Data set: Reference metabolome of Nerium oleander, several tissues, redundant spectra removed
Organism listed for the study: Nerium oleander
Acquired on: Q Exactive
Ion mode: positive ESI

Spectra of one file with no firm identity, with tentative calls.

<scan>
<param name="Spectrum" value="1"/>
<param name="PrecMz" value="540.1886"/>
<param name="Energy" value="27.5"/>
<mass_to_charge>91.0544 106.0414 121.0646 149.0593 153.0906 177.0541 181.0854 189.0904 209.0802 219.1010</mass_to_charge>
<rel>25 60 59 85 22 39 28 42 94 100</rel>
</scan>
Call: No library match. Candidate ion formulas, none certain: C25H34NO10S+ (score 0.39, explains 100%); C19H35NNaO15+ (score 0.19, explains 100%). Small ions: 121.0646 C8H9O+, 91.0544 C7H7+. Possible markers: 91.0544 (benzyl or tropylium).

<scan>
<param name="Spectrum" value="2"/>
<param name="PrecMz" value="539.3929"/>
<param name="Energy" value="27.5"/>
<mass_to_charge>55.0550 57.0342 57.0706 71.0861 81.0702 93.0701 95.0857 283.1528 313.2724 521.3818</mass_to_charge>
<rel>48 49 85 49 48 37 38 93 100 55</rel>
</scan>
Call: Tentative composition C31H55O7+.
Peaks: m/z 521.3818 C31H53O6+; m/z 313.2724 C19H37O3+; m/z 283.1528 C15H23O5+; m/z 95.0857 C7H11+; m/z 93.0701 C7H9+; m/z 81.0702 C6H9+; m/z 71.0861 C5H11+; m/z 57.0706 C4H9+; m/z 57.0342 C3H5O+; m/z 55.0550 C4H7+

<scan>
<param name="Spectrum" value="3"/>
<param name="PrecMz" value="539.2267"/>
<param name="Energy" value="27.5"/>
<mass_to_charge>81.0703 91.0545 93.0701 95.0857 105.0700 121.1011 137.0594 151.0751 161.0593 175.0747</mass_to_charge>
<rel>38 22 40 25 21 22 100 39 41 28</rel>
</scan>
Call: Tentative composition C30H35O9+.
Peaks: m/z 175.0747 C11H11O2+; m/z 161.0593 C10H9O2+; m/z 151.0751 C9H11O2+; m/z 137.0594 C8H9O2+; m/z 121.1011 C9H13+; m/z 105.0700 C8H9+; m/z 95.0857 C7H11+; m/z 93.0701 C7H9+; m/z 91.0545 C7H7+; m/z 81.0703 C6H9+

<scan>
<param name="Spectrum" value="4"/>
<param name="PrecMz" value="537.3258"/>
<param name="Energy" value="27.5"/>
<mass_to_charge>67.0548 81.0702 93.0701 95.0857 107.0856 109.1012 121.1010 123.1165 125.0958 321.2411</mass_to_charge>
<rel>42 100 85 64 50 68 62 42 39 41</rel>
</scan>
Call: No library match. Candidate ion formulas, none certain: C26H49O11+ (score 0.81, explains 82%). If right, neutral C26H48O11, [M+H]+. If C26H49O11+: peaks explained: 125.0958 C8H13O+, 123.1165 C9H15+, 121.1010 C9H13+, 109.1012 C8H13+, 107.0856 C8H11+, 95.0857 C7H11+, 93.0701 C7H9+, 81.0702 C6H9+, 67.0548 C5H7+.

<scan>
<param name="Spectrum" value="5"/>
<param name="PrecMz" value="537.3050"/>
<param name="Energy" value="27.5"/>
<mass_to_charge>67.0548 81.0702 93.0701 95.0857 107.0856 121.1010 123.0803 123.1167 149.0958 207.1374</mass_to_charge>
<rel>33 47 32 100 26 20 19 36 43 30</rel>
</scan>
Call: Tentative composition C29H45O9+.
Peaks: m/z 207.1374 C13H19O2+; m/z 149.0958 C10H13O+; m/z 123.1167 C9H15+; m/z 123.0803 C8H11O+; m/z 121.1010 C9H13+; m/z 107.0856 C8H11+; m/z 95.0857 C7H11+; m/z 93.0701 C7H9+; m/z 81.0702 C6H9+; m/z 67.0548 C5H7+

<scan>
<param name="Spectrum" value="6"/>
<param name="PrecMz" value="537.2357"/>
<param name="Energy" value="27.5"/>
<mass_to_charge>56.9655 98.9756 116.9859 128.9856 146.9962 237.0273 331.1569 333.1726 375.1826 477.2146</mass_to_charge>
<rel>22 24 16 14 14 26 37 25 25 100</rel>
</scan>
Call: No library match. No formula scored well. Mass differences fit C2H4O2 to 477.2146, C6H10O5 to 375.1826.

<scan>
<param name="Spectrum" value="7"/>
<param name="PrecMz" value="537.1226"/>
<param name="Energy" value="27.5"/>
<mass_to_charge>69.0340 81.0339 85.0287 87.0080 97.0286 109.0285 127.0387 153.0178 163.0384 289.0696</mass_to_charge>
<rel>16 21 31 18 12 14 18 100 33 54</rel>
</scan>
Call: [M+H]+ of C24H24O14; a weak lead is O=C(O)CC(=O)OCC1OC(Oc2cc(O)c3c(c2)OC(c2ccc(O)c(O)c2)CC3=O)C(O)C(O)C1O or something close to it. Likely class: Flavonoids.
Peaks: m/z 289.0696 C15H13O6+; m/z 163.0384 C9H7O3+; m/z 153.0178 C7H5O4+; m/z 127.0387 C6H7O3+; m/z 109.0285 C6H5O2+; m/z 97.0286 C5H5O2+; m/z 87.0080 C3H3O3+; m/z 85.0287 C4H5O2+; m/z 81.0339 C5H5O+; m/z 69.0340 C4H5O+
Possible structures for C24H24O14 [M+H]+ (probability): O=C(O)CC(=O)OCC1OC(Oc2cc(O)c3c(c2)OC(c2ccc(O)c(O)c2)CC3=O)C(O)C(O)C1O, p=38%; O=C(O)CC(=O)OCC1OC(Oc2cc(O)cc3c2C(=O)CC(c2ccc(O)c(O)c2)O3)C(O)C(O)C1O (in silico), p=6%; other, p=56%

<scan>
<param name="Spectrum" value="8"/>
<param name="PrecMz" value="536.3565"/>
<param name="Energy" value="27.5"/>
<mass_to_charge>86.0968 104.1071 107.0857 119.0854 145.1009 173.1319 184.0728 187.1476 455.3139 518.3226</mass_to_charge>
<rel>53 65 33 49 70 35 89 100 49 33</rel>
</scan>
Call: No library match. Candidate ion formulas, none certain: C30H50NO7+ (score 0.83, explains 95%). If C30H50NO7+: main product ions: 455.3139 C29H43O4+, 187.1476 C14H19+, 173.1319 C13H17+, 145.1009 C11H13+, 119.0854 C9H11+, 107.0857 C8H11+, 104.1071 C5H14NO+, 86.0968 C5H12N+.

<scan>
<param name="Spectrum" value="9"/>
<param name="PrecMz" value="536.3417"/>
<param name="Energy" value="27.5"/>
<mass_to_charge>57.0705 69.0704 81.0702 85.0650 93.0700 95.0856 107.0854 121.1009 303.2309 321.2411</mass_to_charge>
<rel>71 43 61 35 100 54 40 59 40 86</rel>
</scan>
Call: Likely formula C26H46O10 ([M+NH4]+, ion C26H50NO10+).
Peaks: m/z 121.1009 C9H13+; m/z 107.0854 C8H11+; m/z 95.0856 C7H11+; m/z 93.0700 C7H9+; m/z 85.0650 C5H9O+; m/z 81.0702 C6H9+; m/z 69.0704 C5H9+; m/z 57.0705 C4H9+

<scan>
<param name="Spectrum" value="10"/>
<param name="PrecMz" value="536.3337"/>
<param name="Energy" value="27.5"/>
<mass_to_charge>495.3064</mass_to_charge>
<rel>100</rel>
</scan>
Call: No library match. Candidate ion formulas, none certain: C26H51NO8P+ (score 0.64, explains 63%). If right, neutral C26H50NO8P, [M+H]+.

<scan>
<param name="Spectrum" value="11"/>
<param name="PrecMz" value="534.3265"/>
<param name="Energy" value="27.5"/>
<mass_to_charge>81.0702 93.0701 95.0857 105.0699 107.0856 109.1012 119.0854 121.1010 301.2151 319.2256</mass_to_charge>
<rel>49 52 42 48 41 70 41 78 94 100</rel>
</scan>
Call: Likely formula C26H44O10 ([M+NH4]+, ion C26H48NO10+).
Peaks: m/z 121.1010 C9H13+; m/z 119.0854 C9H11+; m/z 109.1012 C8H13+; m/z 107.0856 C8H11+; m/z 105.0699 C8H9+; m/z 95.0857 C7H11+; m/z 93.0701 C7H9+; m/z 81.0702 C6H9+

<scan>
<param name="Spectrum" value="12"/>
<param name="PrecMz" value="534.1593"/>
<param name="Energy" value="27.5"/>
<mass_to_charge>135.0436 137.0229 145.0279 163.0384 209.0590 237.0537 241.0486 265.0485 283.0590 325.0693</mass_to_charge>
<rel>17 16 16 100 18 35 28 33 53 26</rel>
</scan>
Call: [M+NH4]+ of C25H24O12; a weak lead is Isochlorogenic acid A, O=C(C=Cc1ccc(O)c(O)c1)OC1CC(O)(C(=O)O)CC(OC(=O)C=Cc2ccc(O)c(O)c2)C1O or something close to it.
Peaks: m/z 325.0693 C18H13O6+; m/z 283.0590 C16H11O5+; m/z 265.0485 C16H9O4+; m/z 241.0486 C14H9O4+; m/z 237.0537 C15H9O3+; m/z 209.0590 C14H9O2+; m/z 163.0384 C9H7O3+; m/z 145.0279 C9H5O2+; m/z 137.0229 C7H5O3+; m/z 135.0436 C8H7O2+
Possible structures for C25H24O12 [M+NH4]+ (probability): O=C(C=Cc1cc(O)cc(O)c1)OC1CC(O)(C(=O)O)CC(OC(=O)C=Cc2ccc(O)c(O)c2)C1O, p=8%; Isochlorogenic acid A, O=C(C=Cc1ccc(O)c(O)c1)OC1CC(O)(C(=O)O)CC(OC(=O)C=Cc2ccc(O)c(O)c2)C1O, p=4%; other, p=88%

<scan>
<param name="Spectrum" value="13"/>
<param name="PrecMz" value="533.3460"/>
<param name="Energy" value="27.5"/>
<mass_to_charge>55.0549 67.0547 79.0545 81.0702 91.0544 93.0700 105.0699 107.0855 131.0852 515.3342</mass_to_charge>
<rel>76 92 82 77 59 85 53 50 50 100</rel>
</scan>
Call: Tentative composition C31H49O7+.
Peaks: m/z 131.0852 C10H11+; m/z 107.0855 C8H11+; m/z 105.0699 C8H9+; m/z 93.0700 C7H9+; m/z 91.0544 C7H7+; m/z 81.0702 C6H9+; m/z 79.0545 C6H7+; m/z 67.0547 C5H7+; m/z 55.0549 C4H7+

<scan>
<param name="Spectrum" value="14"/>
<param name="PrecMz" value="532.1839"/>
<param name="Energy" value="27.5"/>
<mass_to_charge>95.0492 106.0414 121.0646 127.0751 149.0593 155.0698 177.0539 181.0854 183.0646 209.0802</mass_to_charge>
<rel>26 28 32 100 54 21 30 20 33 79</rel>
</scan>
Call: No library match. Candidate ion formulas, none certain: C23H34NO11S+ (score 0.83, explains 100%). If C23H34NO11S+: main product ions: 209.0802 C11H13O4+, 183.0646 C9H11O4+, 181.0854 C10H13O3+, 177.0539 C10H9O3+, 155.0698 C8H11O3+, 149.0593 C9H9O2+, 127.0751 C7H11O2+, 121.0646 C8H9O+, 95.0492 C6H7O+.

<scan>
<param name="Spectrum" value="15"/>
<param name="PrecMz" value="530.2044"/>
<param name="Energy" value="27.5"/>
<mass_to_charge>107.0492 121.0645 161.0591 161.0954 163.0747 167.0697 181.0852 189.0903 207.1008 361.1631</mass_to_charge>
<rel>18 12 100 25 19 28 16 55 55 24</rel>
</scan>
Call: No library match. Candidate ion formulas, none certain: C24H36NO10S+ (score 0.35, explains 96%). Small ions: 121.0645 C8H9O+, 107.0492 C7H7O+.

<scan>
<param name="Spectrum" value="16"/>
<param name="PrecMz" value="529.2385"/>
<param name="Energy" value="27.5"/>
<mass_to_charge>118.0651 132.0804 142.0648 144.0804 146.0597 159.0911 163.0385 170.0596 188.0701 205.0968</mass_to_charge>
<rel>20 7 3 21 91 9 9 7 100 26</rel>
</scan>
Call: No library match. Candidate ion formulas, none certain: C24H37N2O11+ (score 0.52, explains 100%); C25H41N2O6S2+ (score 0.11, explains 100%). If C24H37N2O11+: peaks explained: 205.0968 C11H13N2O2+, 188.0701 C11H10NO2+, 170.0596 C11H8NO+, 163.0385 C9H7O3+, 159.0911 C10H11N2+, 146.0597 C9H8NO+, 144.0804 C10H10N+, 132.0804 C9H10N+, 118.0651 C8H8N+.

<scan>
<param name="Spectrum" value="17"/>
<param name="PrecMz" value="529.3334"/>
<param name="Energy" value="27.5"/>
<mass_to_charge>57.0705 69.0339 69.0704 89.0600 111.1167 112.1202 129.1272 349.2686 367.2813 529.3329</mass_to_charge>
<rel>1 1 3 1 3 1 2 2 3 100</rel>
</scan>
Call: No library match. No formula scored well. Mass differences fit C6H10O5 to 367.2813. Small ions: 129.1272 C8H17O+, 111.1167 C8H15+, 89.0600 C4H9O2+, 69.0704 C5H9+, 69.0339 C4H5O+. Possible markers: 89.0600 (polyethylene glycol unit).

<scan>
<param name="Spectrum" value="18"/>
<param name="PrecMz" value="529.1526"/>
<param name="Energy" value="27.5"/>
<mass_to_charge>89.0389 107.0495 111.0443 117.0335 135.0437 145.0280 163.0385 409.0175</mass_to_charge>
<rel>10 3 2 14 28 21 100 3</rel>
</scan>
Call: Tentative composition C23H29O14+.
Peaks: m/z 163.0385 C9H7O3+; m/z 145.0280 C9H5O2+; m/z 135.0437 C8H7O2+; m/z 117.0335 C8H5O+; m/z 89.0389 C7H5+

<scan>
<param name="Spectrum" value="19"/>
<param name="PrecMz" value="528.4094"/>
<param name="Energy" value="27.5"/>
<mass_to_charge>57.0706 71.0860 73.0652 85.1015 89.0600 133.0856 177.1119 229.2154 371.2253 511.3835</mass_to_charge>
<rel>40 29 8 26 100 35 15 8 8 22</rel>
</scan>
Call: [M+NH4]+ of C26H54O9; probably CCCCCCCCCCOCCOCCOCCOCCOCCOCCOCCOCCO or a near isomer. Likely class: Organooxygen compounds.
Peaks: m/z 511.3835 C26H55O9+; m/z 229.2154 C14H29O2+; m/z 177.1119 C8H17O4+; m/z 133.0856 C6H13O3+; m/z 89.0600 C4H9O2+; m/z 85.1015 C6H13+; m/z 73.0652 C4H9O+; m/z 71.0860 C5H11+; m/z 57.0706 C4H9+
Possible structures for C26H54O9 [M+NH4]+ (probability): CCCCCCCCCCOCCOCCOCCOCCOCCOCCOCCOCCO, p=71%; other, p=29%

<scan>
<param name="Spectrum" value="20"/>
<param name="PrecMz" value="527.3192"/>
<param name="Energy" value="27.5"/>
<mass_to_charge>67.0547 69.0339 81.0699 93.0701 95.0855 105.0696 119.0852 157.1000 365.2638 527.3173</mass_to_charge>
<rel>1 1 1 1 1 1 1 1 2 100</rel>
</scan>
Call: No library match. No formula scored well. Small ions: 119.0852 C9H11+, 105.0696 C8H9+, 95.0855 C7H11+, 93.0701 C7H9+, 81.0699 C6H9+, 69.0339 C4H5O+, 67.0547 C5H7+.

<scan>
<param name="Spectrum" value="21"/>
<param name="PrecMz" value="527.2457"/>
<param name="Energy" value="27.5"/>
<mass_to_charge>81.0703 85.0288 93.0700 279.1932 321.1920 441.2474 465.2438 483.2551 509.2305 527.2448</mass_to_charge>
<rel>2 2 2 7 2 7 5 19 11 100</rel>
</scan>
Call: Likely formula C24H40O11 ([M+Na]+, ion C24H40NaO11+).
Peaks: m/z 527.2448 precursor; m/z 483.2551 C23H40NaO9+; m/z 465.2438 C23H38NaO8+; m/z 441.2474 C23H37O8+; m/z 279.1932 C15H28NaO3+; m/z 93.0700 C7H9+; m/z 85.0288 C4H5O2+; m/z 81.0703 C6H9+

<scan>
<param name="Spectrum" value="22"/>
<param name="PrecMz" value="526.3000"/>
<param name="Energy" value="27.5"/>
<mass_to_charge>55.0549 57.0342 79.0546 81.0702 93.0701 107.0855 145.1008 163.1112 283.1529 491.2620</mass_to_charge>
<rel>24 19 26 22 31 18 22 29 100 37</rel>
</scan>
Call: Likely formula C27H40O9 ([M+NH4]+, ion C27H44NO9+).
Peaks: m/z 491.2620 C27H39O8+; m/z 283.1529 C15H23O5+; m/z 163.1112 C11H15O+; m/z 145.1008 C11H13+; m/z 107.0855 C8H11+; m/z 93.0701 C7H9+; m/z 81.0702 C6H9+; m/z 79.0546 C6H7+; m/z 57.0342 C3H5O+; m/z 55.0549 C4H7+

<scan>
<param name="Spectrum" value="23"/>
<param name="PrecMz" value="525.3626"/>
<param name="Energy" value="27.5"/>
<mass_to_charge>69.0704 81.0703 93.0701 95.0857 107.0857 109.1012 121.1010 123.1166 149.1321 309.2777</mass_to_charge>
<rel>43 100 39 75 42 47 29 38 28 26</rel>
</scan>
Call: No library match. Candidate ion formulas, none certain: C26H53O10+ (score 0.74, explains 77%). If right, neutral C26H52O10, [M+H]+. If C26H53O10+: fragments: 149.1321 C11H17+, 123.1166 C9H15+, 121.1010 C9H13+, 109.1012 C8H13+, 107.0857 C8H11+, 95.0857 C7H11+, 93.0701 C7H9+, 81.0703 C6H9+, 69.0704 C5H9+.

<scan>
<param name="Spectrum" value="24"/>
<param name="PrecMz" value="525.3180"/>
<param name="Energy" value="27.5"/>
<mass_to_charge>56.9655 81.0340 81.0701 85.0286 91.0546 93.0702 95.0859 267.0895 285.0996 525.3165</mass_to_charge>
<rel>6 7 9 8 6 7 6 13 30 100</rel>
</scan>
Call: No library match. No formula scored well. Small ions: 95.0859 C7H11+, 93.0702 C7H9+, 91.0546 C7H7+, 85.0286 C4H5O2+, 81.0701 C6H9+. Possible markers: 91.0546 (benzyl or tropylium).

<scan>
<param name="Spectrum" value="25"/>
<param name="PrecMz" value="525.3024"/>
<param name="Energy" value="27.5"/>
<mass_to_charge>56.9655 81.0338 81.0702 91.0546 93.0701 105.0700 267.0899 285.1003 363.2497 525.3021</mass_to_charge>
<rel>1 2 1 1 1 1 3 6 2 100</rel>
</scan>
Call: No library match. No formula scored well. Mass differences fit C6H10O5 to 363.2497. Small ions: 105.0700 C8H9+, 93.0701 C7H9+, 91.0546 C7H7+, 81.0702 C6H9+, 81.0338 C5H5O+. Possible markers: 91.0546 (benzyl or tropylium).

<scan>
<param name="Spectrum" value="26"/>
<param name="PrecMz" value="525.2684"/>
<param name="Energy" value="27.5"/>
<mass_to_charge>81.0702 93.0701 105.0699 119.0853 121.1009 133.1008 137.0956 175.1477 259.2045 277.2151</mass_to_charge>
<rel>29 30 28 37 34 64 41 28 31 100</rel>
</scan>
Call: Tentative composition C27H41O10+.
Peaks: m/z 277.2151 C18H29O2+; m/z 259.2045 C18H27O+; m/z 175.1477 C13H19+; m/z 137.0956 C9H13O+; m/z 133.1008 C10H13+; m/z 121.1009 C9H13+; m/z 119.0853 C9H11+; m/z 105.0699 C8H9+; m/z 93.0701 C7H9+; m/z 81.0702 C6H9+

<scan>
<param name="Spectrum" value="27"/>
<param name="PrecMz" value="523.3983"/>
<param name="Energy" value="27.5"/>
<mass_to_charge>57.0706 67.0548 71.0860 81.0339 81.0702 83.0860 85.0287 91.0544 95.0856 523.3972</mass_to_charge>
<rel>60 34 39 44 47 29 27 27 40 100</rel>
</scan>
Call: Tentative composition C31H55O6+.
Peaks: m/z 523.3972 precursor; m/z 95.0856 C7H11+; m/z 91.0544 C7H7+; m/z 85.0287 C4H5O2+; m/z 83.0860 C6H11+; m/z 81.0702 C6H9+; m/z 81.0339 C5H5O+; m/z 71.0860 C5H11+; m/z 67.0548 C5H7+; m/z 57.0706 C4H9+

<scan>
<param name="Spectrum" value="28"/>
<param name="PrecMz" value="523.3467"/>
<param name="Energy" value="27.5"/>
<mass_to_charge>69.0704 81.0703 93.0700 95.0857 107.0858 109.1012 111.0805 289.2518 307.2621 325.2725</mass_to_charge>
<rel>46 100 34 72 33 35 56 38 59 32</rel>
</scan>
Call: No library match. No formula scored well. Small ions: 111.0805 C7H11O+, 109.1012 C8H13+, 107.0858 C8H11+, 95.0857 C7H11+, 93.0700 C7H9+, 81.0703 C6H9+.

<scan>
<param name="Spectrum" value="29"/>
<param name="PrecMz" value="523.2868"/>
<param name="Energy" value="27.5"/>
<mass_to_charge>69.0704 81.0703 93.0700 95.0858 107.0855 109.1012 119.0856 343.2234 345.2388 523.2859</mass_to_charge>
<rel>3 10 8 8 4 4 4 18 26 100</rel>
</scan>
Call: Tentative composition C26H44NaO9+.
Peaks: m/z 523.2859 precursor; m/z 345.2388 C20H34NaO3+; m/z 343.2234 C20H32NaO3+; m/z 119.0856 C9H11+; m/z 109.1012 C8H13+; m/z 107.0855 C8H11+; m/z 95.0858 C7H11+; m/z 93.0700 C7H9+; m/z 81.0703 C6H9+; m/z 69.0704 C5H9+

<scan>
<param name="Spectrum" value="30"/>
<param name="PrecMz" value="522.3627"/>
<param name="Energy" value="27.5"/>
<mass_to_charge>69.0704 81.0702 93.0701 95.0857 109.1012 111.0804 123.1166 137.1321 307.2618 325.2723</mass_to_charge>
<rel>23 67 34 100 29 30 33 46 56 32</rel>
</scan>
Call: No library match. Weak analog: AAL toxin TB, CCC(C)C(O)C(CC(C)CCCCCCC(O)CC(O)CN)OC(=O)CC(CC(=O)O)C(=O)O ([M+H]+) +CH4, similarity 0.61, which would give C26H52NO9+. No formula scored well. Small ions: 137.1321 C10H17+, 123.1166 C9H15+, 111.0804 C7H11O+, 109.1012 C8H13+, 95.0857 C7H11+, 93.0701 C7H9+, 81.0702 C6H9+, 69.0704 C5H9+.

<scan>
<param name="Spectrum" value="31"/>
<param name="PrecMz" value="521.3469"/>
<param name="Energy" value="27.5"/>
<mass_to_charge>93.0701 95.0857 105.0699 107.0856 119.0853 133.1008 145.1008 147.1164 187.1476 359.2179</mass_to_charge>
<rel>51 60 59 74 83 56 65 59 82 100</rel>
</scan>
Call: Likely formula C30H48O7 ([M+H]+, ion C30H49O7+). Likely class: Prenol lipids.
Peaks: m/z 187.1476 C14H19+; m/z 147.1164 C11H15+; m/z 145.1008 C11H13+; m/z 133.1008 C10H13+; m/z 119.0853 C9H11+; m/z 107.0856 C8H11+; m/z 105.0699 C8H9+; m/z 95.0857 C7H11+; m/z 93.0701 C7H9+

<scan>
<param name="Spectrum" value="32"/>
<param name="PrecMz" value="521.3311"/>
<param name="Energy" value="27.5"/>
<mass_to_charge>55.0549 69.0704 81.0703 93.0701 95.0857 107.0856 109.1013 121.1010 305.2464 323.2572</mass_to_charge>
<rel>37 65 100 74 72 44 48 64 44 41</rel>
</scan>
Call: Likely formula C26H48O10 ([M+H]+, ion C26H49O10+).
Peaks: m/z 323.2572 C20H35O3+; m/z 121.1010 C9H13+; m/z 109.1013 C8H13+; m/z 107.0856 C8H11+; m/z 95.0857 C7H11+; m/z 93.0701 C7H9+; m/z 81.0703 C6H9+; m/z 69.0704 C5H9+; m/z 55.0549 C4H7+

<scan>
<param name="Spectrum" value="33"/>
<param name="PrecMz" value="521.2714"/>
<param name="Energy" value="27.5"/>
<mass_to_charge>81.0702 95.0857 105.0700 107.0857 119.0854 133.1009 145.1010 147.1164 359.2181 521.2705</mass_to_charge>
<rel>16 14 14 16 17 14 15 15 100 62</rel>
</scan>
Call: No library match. Candidate ion formulas, none certain: C26H42NaO9+ (score 0.35, explains 97%). Mass differences fit C6H10O5 to 359.2181. Small ions: 147.1164 C11H15+, 145.1010 C11H13+, 133.1009 C10H13+, 119.0854 C9H11+, 107.0857 C8H11+, 105.0700 C8H9+, 95.0857 C7H11+, 81.0702 C6H9+.

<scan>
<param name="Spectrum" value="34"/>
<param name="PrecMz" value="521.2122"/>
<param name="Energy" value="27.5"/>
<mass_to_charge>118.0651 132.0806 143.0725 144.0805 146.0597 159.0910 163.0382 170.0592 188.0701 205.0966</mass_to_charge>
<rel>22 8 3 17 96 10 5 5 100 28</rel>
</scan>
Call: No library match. Candidate ion formulas, none certain: C25H33N2O10+ (score 0.56, explains 94%). If C25H33N2O10+: peaks explained: 205.0966 C11H13N2O2+, 188.0701 C11H10NO2+, 170.0592 C11H8NO+, 163.0382 C9H7O3+, 159.0910 C10H11N2+, 146.0597 C9H8NO+, 144.0805 C10H10N+, 132.0806 C9H10N+, 118.0651 C8H8N+.
